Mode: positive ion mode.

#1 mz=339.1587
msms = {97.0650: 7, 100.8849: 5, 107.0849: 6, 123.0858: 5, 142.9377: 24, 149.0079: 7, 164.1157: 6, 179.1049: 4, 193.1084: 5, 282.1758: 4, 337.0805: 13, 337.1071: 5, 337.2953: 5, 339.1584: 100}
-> Fragments with one fitting formula: 107.0849 C8H11+, 97.0650 C6H9O+. Formula: undetermined. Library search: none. Retention 4.8 min.

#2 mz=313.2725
msms = {95.0874: 20, 97.1011: (14, "C7H13+"), 120.0877: 11, 135.1165: (11, "C10H15+ loss of C9H22O3"), 142.9416: 9, 149.0607: 18, 177.1670: 14, 197.0796: 10, 259.2391: 14, 277.2519: (9, "C19H33O+ loss of 2 H2O"), 295.2614: (100, "C19H35O2+ loss of H2O"), 296.2660: 16, 297.2701: 16, 313.2723: (12, "C19H37O3+ precursor")}
-> Tentative composition C19H37O3+. Estimated probability 0.76. Retention 5.1 min.

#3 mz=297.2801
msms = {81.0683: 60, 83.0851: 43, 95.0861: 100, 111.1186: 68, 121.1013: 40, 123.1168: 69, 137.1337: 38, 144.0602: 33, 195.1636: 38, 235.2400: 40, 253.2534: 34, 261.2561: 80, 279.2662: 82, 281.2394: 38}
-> Fragments with one fitting formula: 123.1168 C9H15+, 95.0861 C7H11+, 83.0851 C6H11+. Formula: undetermined. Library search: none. Retention 5.5 min.

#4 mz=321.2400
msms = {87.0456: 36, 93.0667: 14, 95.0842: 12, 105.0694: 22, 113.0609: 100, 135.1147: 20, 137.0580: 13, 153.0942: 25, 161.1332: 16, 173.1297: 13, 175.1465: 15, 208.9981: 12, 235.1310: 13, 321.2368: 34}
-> Ion formula C18H34NaO3+; adduct and structure open. Another ion of the same compound would help confirm this. Retention 5.6 min.

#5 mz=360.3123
msms = {75.0448: (7, "C3H7O2+"), 86.0618: 16, 99.9883: 6, 104.0702: (70, "C4H10NO2+"), 122.0793: 19, 169.1893: 8, 179.0242: 7, 183.0592: 7, 321.2335: 6, 342.3020: (76, "C20H40NO3+ loss of H2O"), 343.2857: (6, "C20H39O4+ loss of NH3"), 351.6867: 6, 358.3703: 9, 360.3116: (100, "C20H42NO4+ precursor")}
-> Likely formula C20H41NO4 ([M+H]+, ion C20H42NO4+). Estimated probability 0.78. Retention 5.6 min.

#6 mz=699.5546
msms = {198.1346: 6, 358.2672: (17, "C27H34+•"), 358.7633: 11, 361.2727: 100, 362.2720: 20, 377.2373: 3, 664.3169: 4}
-> Tentative composition C42H76NaO6+. Estimated probability 0.58. Retention 5.9 min.

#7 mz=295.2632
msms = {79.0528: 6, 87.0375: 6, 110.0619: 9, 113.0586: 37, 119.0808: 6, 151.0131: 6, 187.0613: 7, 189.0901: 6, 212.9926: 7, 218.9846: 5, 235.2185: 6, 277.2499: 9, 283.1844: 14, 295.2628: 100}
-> Tentative composition C19H35O2+. Retention 5.9 min.

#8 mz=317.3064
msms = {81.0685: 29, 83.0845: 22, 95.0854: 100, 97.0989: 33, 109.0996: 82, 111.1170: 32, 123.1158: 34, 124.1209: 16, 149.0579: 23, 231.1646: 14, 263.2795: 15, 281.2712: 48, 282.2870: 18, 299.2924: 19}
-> Tentative composition C19H41O3+. Some main peaks are unassigned, so the spectrum may be mixed. Retention 6.0 min.

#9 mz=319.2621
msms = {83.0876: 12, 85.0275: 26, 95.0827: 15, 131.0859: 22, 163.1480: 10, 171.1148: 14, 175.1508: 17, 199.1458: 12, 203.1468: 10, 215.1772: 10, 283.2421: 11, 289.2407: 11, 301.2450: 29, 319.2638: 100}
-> Tentative composition C21H35O2+. A better scan would help confirm this. Retention 6.2 min.

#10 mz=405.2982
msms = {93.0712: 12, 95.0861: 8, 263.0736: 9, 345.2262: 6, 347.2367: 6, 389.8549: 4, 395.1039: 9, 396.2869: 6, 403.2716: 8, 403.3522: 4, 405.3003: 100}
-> Ion formula C23H42NaO4+; adduct and structure open. Another ion of the same compound would help confirm this. Retention 6.4 min.

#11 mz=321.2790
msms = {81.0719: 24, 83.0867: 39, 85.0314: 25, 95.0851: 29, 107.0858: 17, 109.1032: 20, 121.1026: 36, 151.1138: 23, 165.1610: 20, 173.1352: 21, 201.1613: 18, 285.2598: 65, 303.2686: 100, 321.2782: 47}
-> Tentative composition C21H37O2+. Another ion of the same compound would help confirm this. Retention 6.5 min.

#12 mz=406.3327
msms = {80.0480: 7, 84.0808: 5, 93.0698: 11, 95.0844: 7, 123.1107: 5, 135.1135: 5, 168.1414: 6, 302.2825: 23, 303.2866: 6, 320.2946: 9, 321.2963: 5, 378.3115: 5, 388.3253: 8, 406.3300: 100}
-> Ion formula C25H44NO3+; adduct and structure open. Retention 6.8 min.

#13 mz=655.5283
msms = {106.0490: (25, "C3H8NO3+"), 145.0620: 15, 251.2391: 22, 280.2677: 16, 308.2592: (100, "C19H34NO2+"), 309.2599: 23, 326.2649: 36, 330.2629: (30, "C18H36NO4+"), 357.2773: (19, "C24H37O2+"), 395.2905: (23, "C22H39N2O4+"), 413.3027: (45, "C22H41N2O5+"), 431.3143: 19, 637.5071: 31, 638.5269: 15}
-> [M+H]+ of C37H70N2O7; a weak lead is NAGlySer 15:0/17:0, CCCCCCCCCCCCCCC(=O)OC(CCCCCCCC)CCCCCCCC(=O)NCC(=O)NC(CO)C(=O)O or something close to it. A better scan would help confirm this. Estimated probability 0.69. Retention 9.0 min.
Possible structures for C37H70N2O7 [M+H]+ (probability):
  NAGlySer 15:0/17:0, CCCCCCCCCCCCCCC(=O)OC(CCCCCCCC)CCCCCCCC(=O)NCC(=O)NC(CO)C(=O)O, p=0.31
  CC(C)CCCCCCCCCCCC(=O)OC(CCCCCCCCCCCC(C)C)CC(=O)NCC(=O)NC(CO)C(=O)O, p=0.17
  CCCCCCCCCCCCCCCCCCCC(=O)OC(CCCCC)CCCCCC(=O)NCC(=O)NC(CO)C(=O)O, p=0.05
  CCCCCCCCCCCCCC(CCCCCCCC(=O)NCC(=O)NC(CO)C(=O)O)OC(=O)CCCCCCCCC, p=0.05
  CCCCCCCCCCCCCCCC(=O)OC(CCCCCCCCCCCCCC)C(=O)NCC(=O)NC(CO)C(=O)O, p=0.04
  other, p=0.38

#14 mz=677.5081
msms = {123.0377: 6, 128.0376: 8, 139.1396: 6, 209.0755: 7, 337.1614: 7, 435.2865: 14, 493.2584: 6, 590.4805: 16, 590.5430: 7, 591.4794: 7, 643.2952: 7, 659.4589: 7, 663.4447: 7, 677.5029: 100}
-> Ion formula C37H70N2NaO7+; adduct and structure open. Another ion of the same compound would help confirm this. Retention 9.0 min.

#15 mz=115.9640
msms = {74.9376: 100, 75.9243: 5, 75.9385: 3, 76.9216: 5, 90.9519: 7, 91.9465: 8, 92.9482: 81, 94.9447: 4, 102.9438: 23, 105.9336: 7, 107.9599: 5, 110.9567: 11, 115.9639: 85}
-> Likely inorganic or metal-containing ion. Estimated probability 0.80. Retention 10.1 min.
